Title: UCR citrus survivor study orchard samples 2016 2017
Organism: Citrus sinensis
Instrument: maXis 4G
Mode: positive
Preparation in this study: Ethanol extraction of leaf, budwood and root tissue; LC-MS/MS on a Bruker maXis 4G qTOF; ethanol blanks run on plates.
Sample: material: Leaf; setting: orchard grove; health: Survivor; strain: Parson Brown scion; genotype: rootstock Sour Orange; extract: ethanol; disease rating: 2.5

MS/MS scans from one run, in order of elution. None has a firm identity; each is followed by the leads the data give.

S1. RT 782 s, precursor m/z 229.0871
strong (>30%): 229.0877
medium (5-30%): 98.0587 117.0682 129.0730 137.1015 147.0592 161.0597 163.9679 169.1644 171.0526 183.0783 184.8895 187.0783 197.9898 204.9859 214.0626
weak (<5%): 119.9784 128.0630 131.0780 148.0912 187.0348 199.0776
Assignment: The ion is C14H13O3+. This scan alone may not settle the call.

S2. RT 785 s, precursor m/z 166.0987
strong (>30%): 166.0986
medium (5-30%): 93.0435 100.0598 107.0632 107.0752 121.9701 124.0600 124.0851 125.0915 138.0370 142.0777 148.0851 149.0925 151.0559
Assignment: Ion formula probably C8H12N3O+. This scan alone may not settle the call.

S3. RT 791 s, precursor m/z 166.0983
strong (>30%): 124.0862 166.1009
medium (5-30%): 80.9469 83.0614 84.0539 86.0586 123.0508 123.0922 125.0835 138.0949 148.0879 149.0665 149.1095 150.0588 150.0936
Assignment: Losses from the precursor: H2O to 148.0879, HNCO to 123.0922. Fragments with one fitting formula: 123.0922 C7H11N2+, 83.0614 C4H7N2+.

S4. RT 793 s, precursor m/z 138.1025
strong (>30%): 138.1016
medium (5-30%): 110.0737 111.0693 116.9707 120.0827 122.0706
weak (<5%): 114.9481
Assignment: Ion formula probably C7H12N3+.

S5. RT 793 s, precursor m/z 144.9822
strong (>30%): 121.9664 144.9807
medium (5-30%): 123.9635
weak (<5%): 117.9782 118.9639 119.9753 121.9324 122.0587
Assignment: Reads as inorganic or metal-containing ion. Estimated probability 0.80.

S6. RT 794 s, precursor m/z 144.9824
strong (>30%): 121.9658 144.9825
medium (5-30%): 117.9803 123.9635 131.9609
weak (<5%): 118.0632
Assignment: Reads as inorganic or metal-containing ion. Estimated probability 0.80.

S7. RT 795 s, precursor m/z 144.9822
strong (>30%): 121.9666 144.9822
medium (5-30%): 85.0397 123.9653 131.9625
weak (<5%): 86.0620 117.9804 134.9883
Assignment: Reads as inorganic or metal-containing ion. Estimated probability 0.80.

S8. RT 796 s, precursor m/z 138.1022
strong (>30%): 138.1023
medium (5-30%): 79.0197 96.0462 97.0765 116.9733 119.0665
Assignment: Ion formula probably C7H12N3+.

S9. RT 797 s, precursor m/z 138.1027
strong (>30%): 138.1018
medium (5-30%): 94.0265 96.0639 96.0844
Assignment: Ion formula probably C7H12N3+.

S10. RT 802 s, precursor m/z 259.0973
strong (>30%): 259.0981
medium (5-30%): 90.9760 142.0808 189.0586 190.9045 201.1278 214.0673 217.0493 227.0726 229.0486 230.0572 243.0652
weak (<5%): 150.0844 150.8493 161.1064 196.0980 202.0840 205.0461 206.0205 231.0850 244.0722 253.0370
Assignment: The ion is C15H15O4+. This scan alone may not settle the call.

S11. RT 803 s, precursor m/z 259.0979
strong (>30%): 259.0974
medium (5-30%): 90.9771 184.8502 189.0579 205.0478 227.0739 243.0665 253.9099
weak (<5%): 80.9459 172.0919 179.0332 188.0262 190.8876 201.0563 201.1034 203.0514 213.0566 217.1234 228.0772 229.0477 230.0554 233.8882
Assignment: The ion is C15H15O4+. This scan alone may not settle the call.

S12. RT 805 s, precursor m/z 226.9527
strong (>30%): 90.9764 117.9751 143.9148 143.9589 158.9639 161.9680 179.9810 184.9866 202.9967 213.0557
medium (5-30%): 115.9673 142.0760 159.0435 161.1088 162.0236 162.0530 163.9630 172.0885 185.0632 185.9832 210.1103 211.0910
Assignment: Reads as inorganic or metal-containing ion. This scan alone may not settle the call. Estimated probability 0.77.

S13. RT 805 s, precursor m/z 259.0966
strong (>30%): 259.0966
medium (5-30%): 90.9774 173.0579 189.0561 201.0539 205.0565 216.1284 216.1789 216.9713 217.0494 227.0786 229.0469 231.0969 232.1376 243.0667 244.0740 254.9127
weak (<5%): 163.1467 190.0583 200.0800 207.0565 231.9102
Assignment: The ion is C15H15O4+.

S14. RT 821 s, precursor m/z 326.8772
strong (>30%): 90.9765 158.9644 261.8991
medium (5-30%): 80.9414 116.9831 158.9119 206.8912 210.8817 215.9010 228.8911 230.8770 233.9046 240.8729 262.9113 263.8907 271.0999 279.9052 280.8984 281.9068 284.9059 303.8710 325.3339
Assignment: Reads as inorganic or metal-containing ion. This scan alone may not settle the call. Estimated probability 0.68.

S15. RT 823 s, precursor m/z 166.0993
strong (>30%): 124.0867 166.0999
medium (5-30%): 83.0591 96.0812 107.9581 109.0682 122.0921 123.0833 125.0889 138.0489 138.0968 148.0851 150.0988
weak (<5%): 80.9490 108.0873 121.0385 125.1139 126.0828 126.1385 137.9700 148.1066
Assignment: Fragments with one fitting formula: 96.0812 C6H10N+.
